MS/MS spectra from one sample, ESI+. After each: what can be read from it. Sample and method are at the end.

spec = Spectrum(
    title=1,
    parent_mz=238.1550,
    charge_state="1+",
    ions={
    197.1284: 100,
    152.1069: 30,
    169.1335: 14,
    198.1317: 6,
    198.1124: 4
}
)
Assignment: Tentative composition C12H20N3O2+. Likely class: Carboxylic acids and derivatives. (p = 0.77). It comes off at 2.8 min.
Peaks:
  197.1284 C10H17N2O2+ (loss of C2H3N)
  169.1335 C9H17N2O+ (loss of C3H3NO)
  152.1069 C9H14NO+ (loss of C3H6N2O)

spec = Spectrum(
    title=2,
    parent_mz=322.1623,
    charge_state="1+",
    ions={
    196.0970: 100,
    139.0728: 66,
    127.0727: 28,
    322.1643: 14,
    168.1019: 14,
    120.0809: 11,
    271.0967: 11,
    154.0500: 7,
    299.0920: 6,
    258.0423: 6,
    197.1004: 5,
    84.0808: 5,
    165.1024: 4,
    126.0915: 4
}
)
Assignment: Low-mass fragments fit 154.0500 C7H8NO3+, 120.0809 C8H10N+. No confident formula. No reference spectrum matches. It comes off at 2.8 min.

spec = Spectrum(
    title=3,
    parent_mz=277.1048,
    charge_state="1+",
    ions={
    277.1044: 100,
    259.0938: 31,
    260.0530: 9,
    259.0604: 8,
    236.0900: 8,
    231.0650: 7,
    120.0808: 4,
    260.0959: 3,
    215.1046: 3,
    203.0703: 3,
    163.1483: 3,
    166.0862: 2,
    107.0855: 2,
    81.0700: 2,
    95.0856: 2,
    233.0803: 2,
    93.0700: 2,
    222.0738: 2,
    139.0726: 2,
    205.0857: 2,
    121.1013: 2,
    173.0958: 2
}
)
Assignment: Losses from the precursor: H2O to 259.0938. Low-mass fragments fit 120.0808 C8H10N+, 107.0855 C8H11+, 95.0856 C7H11+, 93.0700 C7H9+, 81.0700 C6H9+. No confident formula. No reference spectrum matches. It comes off at 2.8 min.

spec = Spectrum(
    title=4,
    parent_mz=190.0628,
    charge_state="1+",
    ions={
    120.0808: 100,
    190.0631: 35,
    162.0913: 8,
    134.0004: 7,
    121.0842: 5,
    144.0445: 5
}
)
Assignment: C8H13ClNO2+; most likely C8H12ClNO2 as [M+H]+. No structure assigned. A better scan would help confirm this. (p = 0.80). It comes off at 2.8 min.
Peaks:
  190.0631 C8H13ClNO2+ precursor
  134.0004 C4H5ClNO2+ (loss of C4H8)
  120.0808 C8H10N+ (loss of H3ClO2)

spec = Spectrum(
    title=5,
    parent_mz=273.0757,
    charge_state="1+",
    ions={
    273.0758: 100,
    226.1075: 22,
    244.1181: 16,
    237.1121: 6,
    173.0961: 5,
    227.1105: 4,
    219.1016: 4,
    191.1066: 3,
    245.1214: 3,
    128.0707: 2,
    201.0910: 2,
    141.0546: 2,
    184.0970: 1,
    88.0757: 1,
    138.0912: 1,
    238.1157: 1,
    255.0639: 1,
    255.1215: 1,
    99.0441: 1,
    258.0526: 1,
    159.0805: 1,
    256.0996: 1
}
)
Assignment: Tentative composition C15H13O5+. It comes off at 2.8 min.

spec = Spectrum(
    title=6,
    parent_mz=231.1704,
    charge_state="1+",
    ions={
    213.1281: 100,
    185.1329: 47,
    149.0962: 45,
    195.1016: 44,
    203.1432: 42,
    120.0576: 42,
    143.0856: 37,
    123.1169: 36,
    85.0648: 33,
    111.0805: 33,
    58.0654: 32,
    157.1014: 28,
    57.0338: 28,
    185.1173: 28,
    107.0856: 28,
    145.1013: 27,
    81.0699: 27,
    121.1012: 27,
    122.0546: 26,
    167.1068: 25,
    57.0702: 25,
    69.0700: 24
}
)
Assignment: The ion is C11H23N2O3+. A better scan would help confirm this. (p = 0.92). It comes off at 2.8 min.
Peaks:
  185.1173 C10H17O3+ (loss of CH6N2)
  167.1068 C10H15O2+ (loss of CH8N2O)
  149.0962 C10H13O+ (loss of CH10N2O2)
  123.1169 C9H15+
  120.0576 C8H8O+•
  111.0805 C7H11O+
  107.0856 C8H11+
  85.0648 C5H9O+
  81.0699 C6H9+
  69.0700 C5H9+
  58.0654 C3H8N+
  57.0702 C4H9+
  57.0338 C3H5O+

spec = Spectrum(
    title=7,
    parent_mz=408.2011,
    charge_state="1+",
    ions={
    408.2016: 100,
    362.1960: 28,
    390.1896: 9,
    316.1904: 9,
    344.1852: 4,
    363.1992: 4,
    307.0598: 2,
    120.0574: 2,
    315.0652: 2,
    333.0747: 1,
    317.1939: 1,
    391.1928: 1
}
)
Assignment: Losses from the precursor: H2O to 390.1896, CH2O2 to 362.1960, CH2O2 + H2O to 344.1852. No confident formula. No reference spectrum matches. It comes off at 2.8 min.

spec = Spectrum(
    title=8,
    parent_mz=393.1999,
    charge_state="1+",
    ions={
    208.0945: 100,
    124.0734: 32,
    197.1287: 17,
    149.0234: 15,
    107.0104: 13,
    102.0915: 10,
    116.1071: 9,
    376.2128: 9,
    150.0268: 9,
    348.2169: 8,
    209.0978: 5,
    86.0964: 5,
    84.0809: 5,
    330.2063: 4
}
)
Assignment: Tentative composition C18H30N2NaO6+. (p = 0.88). It comes off at 2.9 min.
Peaks:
  208.0945 C9H15NNaO3+
  197.1287 C10H17N2O2+
  149.0234 C8H5O3+
  124.0734 C5H11NNaO+
  116.1071 C6H14NO+
  107.0104 C4H4NaO2+
  102.0915 C5H12NO+
  86.0964 C5H12N+
  84.0809 C5H10N+

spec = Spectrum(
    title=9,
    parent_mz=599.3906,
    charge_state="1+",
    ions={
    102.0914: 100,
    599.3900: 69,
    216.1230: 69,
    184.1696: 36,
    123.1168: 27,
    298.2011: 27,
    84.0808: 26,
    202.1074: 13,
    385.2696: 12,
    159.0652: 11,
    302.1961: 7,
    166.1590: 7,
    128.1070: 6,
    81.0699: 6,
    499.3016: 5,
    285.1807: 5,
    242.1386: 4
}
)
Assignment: Formula candidates: C31H55N2O9+ (score 0.67, explains 98%). If C31H55N2O9+: assigned ions: 499.3016 C25H43N2O8+, 385.2696 C20H37N2O5+, 302.1961 C15H28NO5+, 298.2011 C16H28NO4+, 285.1807 C14H25N2O4+, 242.1386 C12H20NO4+, 216.1230 C10H18NO4+, 202.1074 C9H16NO4+, 184.1696 C11H22NO+, 166.1590 C11H20N+, 159.0652 C7H11O4+, 128.1070 C7H14NO+, 123.1168 C9H15+, 102.0914 C5H12NO+, 84.0808 C5H10N+, 81.0699 C6H9+. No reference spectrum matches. It comes off at 2.9 min.

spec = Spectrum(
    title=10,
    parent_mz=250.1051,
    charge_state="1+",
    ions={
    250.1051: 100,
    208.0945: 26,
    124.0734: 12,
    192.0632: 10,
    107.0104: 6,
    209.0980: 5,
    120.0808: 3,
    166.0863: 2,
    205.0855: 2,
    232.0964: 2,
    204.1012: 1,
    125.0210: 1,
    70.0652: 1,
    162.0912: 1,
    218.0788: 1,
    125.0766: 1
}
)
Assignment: C11H17NNaO4+; most likely C11H17NO4 as [M+Na]+. No structure assigned. (p = 0.79). It comes off at 2.9 min.
Peaks:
  250.1051 C11H17NNaO4+ precursor
  218.0788 C10H13NNaO3+ (loss of CH4O)
  208.0945 C9H15NNaO3+ (loss of C2H2O)
  192.0632 C8H11NNaO3+ (loss of C3H6O)
  166.0863 C9H12NO2+ (loss of C2H5NaO2)
  162.0912 C10H12NO+ (loss of CH5NaO3)
  125.0210 C4H6NaO3+
  124.0734 C5H11NNaO+
  120.0808 C8H10N+
  107.0104 C4H4NaO2+
  70.0652 C4H8N+

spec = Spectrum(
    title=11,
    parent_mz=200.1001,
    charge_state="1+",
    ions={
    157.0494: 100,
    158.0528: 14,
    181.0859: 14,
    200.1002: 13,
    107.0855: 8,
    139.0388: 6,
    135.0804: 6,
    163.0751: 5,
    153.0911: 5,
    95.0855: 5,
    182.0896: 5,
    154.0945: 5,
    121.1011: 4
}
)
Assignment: C10H15O4+; most likely C10H14O4 as [M+H]+. No structure assigned. The selected precursor is its M+1 isotope peak. (p = 0.92). It comes off at 2.9 min.

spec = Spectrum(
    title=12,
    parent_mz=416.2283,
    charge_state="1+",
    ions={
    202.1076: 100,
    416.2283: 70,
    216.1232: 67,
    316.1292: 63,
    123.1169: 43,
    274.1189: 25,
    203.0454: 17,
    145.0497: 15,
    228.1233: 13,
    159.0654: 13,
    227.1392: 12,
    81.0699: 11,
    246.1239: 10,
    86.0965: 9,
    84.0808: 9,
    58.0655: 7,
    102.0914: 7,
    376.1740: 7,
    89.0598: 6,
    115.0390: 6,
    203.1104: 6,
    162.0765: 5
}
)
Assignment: C20H34NO8+; most likely C20H33NO8 as [M+H]+. No structure assigned. A better scan would help confirm this. (p = 0.85). It comes off at 2.9 min.
Peaks:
  416.2283 C20H34NO8+ precursor
  228.1233 C11H18NO4+
  216.1232 C10H18NO4+
  202.1076 C9H16NO4+
  162.0765 C6H12NO4+
  159.0654 C7H11O4+
  145.0497 C6H9O4+
  123.1169 C9H15+
  115.0390 C5H7O3+
  102.0914 C5H12NO+
  89.0598 C4H9O2+
  86.0965 C5H12N+
  84.0808 C5H10N+
  81.0699 C6H9+
  58.0655 C3H8N+

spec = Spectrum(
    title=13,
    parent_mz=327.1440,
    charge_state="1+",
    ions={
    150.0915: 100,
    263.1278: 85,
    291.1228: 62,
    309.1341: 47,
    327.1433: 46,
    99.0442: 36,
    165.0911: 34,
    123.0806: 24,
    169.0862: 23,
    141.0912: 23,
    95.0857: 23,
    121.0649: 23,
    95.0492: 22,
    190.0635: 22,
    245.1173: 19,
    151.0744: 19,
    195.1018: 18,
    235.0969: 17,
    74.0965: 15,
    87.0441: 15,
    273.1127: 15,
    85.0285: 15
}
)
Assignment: C16H23O7+; most likely C16H22O7 as [M+H]+. No structure assigned. A better scan would help confirm this. (p = 0.90). It comes off at 2.9 min.
Peaks:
  327.1433 C16H23O7+ precursor
  309.1341 C16H21O6+ (loss of H2O)
  291.1228 C16H19O5+ (loss of 2 H2O)
  273.1127 C16H17O4+ (loss of 3 H2O)
  263.1278 C15H19O4+ (loss of CH2O2 + H2O)
  245.1173 C15H17O3+ (loss of CH6O4)
  235.0969 C13H15O4+ (loss of C3H8O3)
  195.1018 C11H15O3+
  190.0635 C11H10O3+•
  169.0862 C9H13O3+
  165.0911 C10H13O2+
  141.0912 C8H13O2+
  123.0806 C8H11O+
  121.0649 C8H9O+
  99.0442 C5H7O2+
  95.0857 C7H11+
  95.0492 C6H7O+
  87.0441 C4H7O2+
  85.0285 C4H5O2+

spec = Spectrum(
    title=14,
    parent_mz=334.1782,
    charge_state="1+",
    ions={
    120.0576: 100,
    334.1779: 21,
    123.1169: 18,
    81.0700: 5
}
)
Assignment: C16H29ClNO4+; most likely C16H28ClNO4 as [M+H]+. No structure assigned. (p = 0.77). It comes off at 2.9 min.
Structure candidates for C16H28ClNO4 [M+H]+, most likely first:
  CC1(C)CC(OC(=O)CCCC(=O)O)CC(C)(C)N1CCCl (in silico), p=0.14
  not listed, p=0.86
Peaks:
  334.1779 C16H29ClNO4+ precursor
  123.1169 C9H15+
  120.0576 C5H11ClN+
  81.0700 C6H9+

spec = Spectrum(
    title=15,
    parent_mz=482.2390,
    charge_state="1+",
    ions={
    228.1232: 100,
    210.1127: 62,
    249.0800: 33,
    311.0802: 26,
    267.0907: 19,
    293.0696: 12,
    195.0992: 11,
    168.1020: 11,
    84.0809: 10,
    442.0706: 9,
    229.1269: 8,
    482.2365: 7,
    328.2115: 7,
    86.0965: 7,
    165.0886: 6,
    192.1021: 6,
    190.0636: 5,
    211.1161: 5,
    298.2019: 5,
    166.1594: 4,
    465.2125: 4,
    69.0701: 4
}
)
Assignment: Low-mass fragments fit 86.0965 C5H12N+, 84.0809 C5H10N+. No confident formula. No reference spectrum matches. It comes off at 2.9 min.

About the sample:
Organism or sample type: Alternaria
MS platform: Q Exactive
Preparation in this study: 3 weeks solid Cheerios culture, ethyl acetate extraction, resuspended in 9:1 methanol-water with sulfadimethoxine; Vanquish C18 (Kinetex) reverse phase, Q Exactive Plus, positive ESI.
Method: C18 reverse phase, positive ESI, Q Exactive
Material: fungal culture extract
Extract: ethyl acetate
Time: 3 weeks
Study: Chemical and Genetic Fungal Diversity
Repository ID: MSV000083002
